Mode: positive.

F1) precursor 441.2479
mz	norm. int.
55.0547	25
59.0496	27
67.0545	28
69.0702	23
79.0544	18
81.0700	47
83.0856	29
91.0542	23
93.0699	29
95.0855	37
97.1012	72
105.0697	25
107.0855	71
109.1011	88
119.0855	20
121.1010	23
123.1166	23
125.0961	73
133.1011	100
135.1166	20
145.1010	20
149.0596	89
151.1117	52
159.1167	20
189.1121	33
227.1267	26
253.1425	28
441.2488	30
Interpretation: Ion formula probably C23H37O8+. (p = 0.56). RT 304 s.

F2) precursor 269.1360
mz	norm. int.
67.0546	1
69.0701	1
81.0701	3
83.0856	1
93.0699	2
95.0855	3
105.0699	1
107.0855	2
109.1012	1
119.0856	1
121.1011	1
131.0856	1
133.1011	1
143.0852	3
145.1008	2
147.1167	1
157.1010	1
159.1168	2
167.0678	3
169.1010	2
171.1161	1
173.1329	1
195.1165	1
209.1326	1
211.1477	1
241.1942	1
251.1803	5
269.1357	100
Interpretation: Ion formula probably C12H22NaO5+. The call may need more than this one scan. (p = 0.73). RT 305 s.

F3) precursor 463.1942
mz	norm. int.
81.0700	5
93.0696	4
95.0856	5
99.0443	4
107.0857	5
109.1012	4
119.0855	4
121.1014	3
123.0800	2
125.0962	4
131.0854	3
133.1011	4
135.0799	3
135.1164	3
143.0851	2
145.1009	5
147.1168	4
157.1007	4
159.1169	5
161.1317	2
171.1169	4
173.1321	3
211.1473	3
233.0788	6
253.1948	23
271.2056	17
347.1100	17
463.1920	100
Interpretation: C22H32NaO9+; most likely C22H32O9 as [M+Na]+. No structure assigned. Another ion of the same compound would help confirm this. (p = 0.87). RT 305 s.

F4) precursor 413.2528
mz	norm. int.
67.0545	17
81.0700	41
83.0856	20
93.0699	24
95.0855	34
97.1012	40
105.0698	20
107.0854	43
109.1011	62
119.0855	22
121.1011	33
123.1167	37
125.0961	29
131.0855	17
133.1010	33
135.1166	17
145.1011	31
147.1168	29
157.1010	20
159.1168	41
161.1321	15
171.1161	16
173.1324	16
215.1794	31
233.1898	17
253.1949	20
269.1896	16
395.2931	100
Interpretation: Precursor loses C6H12O6 to 233.1898. Ion formula probably C22H37O7+. Another ion of the same compound would help confirm this. (p = 0.54). RT 306 s.

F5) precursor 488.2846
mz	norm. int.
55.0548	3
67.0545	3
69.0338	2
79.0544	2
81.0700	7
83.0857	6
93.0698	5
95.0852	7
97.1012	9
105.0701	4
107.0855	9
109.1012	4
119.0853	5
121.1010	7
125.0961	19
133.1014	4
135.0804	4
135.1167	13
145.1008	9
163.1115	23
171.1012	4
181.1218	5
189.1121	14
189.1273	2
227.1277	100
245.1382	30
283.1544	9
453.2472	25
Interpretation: Precursor loses H2O + NH3 to 453.2472. Ion formula probably C24H42NO9+. Another ion of the same compound would help confirm this. (p = 0.70). RT 306 s.

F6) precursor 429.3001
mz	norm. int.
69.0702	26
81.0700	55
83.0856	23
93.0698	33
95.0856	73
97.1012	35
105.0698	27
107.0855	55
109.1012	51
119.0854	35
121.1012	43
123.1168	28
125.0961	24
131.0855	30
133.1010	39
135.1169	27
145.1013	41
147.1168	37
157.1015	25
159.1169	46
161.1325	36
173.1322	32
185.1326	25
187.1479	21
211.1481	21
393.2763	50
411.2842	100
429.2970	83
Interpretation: Low-mass fragments fit 107.0855 C8H11+, 95.0856 C7H11+, 81.0700 C6H9+. Formula: undetermined. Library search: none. RT 307 s.

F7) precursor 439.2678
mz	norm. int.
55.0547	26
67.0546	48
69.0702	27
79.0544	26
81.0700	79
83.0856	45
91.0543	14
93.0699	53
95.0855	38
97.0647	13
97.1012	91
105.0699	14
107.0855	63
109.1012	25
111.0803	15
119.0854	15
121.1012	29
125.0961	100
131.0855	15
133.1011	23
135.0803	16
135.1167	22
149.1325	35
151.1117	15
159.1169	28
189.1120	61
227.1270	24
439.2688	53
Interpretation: Ion formula probably C24H39O7+. (p = 0.74). RT 308 s.

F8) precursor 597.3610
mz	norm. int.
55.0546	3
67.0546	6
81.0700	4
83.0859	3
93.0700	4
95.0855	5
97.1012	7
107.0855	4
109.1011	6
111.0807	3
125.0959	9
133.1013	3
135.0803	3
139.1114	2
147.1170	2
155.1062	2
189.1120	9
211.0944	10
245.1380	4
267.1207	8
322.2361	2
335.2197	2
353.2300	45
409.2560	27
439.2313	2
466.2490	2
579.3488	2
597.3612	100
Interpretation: C30H54NaO10+; most likely C30H54O10 as [M+Na]+. No structure assigned. (p = 0.85). RT 309 s.

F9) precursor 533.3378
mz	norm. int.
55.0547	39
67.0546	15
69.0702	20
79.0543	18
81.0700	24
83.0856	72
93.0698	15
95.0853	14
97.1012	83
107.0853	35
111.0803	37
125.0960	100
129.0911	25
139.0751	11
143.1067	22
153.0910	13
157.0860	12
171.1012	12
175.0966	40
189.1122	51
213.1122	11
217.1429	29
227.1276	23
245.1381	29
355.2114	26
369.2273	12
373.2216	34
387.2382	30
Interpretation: Low-mass fragments fit 125.0960 C8H13O+, 97.1012 C7H13+, 83.0856 C6H11+. Formula: undetermined. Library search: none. RT 310 s.

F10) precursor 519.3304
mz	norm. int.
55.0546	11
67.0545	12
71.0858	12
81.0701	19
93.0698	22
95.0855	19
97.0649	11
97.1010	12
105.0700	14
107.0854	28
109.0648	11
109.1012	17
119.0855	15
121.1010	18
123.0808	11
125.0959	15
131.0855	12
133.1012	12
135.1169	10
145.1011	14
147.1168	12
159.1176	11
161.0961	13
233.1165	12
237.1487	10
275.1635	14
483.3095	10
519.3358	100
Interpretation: Precursor loses 2 H2O to 483.3095. Low-mass fragments fit 107.0854 C8H11+, 95.0855 C7H11+, 93.0698 C7H9+. Ranked ion formulas (unconfirmed): C30H47O7+ (96% of fragment height). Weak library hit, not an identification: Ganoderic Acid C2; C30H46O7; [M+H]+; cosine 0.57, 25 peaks. RT 311 s.

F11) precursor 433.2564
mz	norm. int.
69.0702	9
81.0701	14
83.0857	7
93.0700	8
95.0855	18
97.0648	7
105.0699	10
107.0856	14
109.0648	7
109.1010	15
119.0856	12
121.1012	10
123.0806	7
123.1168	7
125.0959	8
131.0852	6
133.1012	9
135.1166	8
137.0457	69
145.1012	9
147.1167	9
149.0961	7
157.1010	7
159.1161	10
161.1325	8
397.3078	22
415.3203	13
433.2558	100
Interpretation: Ion formula probably C23H38NaO6+. Another ion of the same compound would help confirm this. (p = 0.69). RT 312 s.

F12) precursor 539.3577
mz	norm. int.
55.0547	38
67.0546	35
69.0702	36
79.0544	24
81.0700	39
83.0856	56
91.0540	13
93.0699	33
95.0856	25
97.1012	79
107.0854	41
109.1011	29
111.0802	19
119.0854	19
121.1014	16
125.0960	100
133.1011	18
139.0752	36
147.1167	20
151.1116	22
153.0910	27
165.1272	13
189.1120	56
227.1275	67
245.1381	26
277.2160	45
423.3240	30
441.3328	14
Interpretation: Ion formula probably C30H51O8+. A better scan would help confirm this. (p = 0.86). RT 312 s.

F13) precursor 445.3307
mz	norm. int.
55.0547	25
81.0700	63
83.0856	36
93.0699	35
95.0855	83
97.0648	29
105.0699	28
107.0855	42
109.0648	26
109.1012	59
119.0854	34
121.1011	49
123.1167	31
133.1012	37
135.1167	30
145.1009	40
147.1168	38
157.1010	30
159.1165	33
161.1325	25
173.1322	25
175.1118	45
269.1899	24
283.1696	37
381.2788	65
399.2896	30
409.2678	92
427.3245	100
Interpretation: Precursor loses C2H6O to 399.2896. Low-mass fragments fit 109.1012 C8H13+, 95.0855 C7H11+, 81.0700 C6H9+. Formula: undetermined. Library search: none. RT 313 s.

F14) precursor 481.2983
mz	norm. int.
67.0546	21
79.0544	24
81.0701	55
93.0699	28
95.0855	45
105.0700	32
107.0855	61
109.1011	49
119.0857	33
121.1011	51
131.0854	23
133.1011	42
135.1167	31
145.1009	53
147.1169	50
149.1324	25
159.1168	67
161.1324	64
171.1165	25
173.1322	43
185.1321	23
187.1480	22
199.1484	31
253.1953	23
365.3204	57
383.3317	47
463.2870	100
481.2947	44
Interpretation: Precursor loses H2O to 463.2870. Ion formula probably C27H45O5S+. A better scan would help confirm this. (p = 0.81). RT 315 s.

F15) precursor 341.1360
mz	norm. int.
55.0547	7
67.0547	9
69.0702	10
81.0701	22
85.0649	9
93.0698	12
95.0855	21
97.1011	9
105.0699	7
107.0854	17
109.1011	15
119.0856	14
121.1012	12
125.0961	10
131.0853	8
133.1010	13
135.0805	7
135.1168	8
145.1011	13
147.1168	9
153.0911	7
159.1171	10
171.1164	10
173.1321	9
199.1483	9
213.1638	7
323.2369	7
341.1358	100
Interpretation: Ion formula probably C16H17N6O3+. A better scan would help confirm this. (p = 0.73). RT 315 s.
Chance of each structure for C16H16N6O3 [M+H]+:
  16% clathridimine, CN1C(=N)NC(=Nc2nc(Cc3ccc4c(c3)OCO4)cn2C)C1=O
  3% Cc1noc(CNc2ncc(Cc3ccc4c(c3)OCO4)c(N)n2)n1 (in silico)
  81% none of these

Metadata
Source given for the study: environmental samples
Instrument: Q Exactive
Study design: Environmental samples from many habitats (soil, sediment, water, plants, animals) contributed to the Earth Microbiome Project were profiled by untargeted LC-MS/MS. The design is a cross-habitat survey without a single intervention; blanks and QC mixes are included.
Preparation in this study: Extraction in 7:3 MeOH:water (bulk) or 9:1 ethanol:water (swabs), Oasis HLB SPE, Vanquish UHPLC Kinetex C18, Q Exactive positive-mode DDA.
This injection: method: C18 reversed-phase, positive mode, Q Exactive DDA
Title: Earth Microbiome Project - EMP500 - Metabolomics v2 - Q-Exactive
